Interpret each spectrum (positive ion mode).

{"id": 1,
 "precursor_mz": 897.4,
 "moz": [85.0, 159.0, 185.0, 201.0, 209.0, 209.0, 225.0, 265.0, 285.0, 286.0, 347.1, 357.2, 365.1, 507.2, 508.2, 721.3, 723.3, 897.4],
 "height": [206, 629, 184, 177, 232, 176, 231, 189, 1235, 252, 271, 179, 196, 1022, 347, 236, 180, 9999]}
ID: Best ion formula, uncertain: C42H66NaO19+. Retention time: 151 s.

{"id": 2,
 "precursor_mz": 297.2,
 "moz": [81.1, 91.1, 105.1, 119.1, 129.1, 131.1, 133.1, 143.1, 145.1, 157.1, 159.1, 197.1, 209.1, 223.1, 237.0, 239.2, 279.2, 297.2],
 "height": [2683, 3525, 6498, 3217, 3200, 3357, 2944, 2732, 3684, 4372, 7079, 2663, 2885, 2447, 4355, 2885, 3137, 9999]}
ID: Best ion formula, uncertain: C21H29O+. Retention time: 156 s.

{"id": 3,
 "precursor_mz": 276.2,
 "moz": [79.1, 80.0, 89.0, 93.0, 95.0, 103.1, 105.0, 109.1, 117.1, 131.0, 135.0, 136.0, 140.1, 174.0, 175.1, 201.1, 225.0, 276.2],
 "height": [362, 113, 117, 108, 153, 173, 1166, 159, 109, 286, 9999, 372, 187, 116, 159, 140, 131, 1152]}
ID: Best ion formula, uncertain: C16H22NO3+. Retention time: 201 s.
Candidates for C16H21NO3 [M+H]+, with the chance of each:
  4,5-Dihydropiperlonguminine, CC(C)CNC(=O)C=CCCc1ccc2c(c1)OCO2 0.13
  something else 0.87

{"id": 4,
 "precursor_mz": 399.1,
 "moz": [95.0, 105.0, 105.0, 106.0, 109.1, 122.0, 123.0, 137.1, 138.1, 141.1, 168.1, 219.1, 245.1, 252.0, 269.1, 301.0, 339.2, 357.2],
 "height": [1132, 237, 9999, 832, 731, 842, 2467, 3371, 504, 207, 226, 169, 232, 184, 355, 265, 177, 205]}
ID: [M+H]+ of C22H22O7, probably COC1C=C(COC(=O)c2ccccc2)C(O)C(OC(=O)c2ccccc2)C1O. Retention time: 208 s.
Candidates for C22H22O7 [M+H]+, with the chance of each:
  COC1C=C(COC(=O)c2ccccc2)C(O)C(OC(=O)c2ccccc2)C1O 0.72
  something else 0.28

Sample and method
Mass spectrometer: Maxis II HD Bruker q-TOF
Study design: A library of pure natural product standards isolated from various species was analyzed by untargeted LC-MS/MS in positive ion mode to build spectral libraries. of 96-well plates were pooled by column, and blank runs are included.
Sample metadata: run type: standard
Title: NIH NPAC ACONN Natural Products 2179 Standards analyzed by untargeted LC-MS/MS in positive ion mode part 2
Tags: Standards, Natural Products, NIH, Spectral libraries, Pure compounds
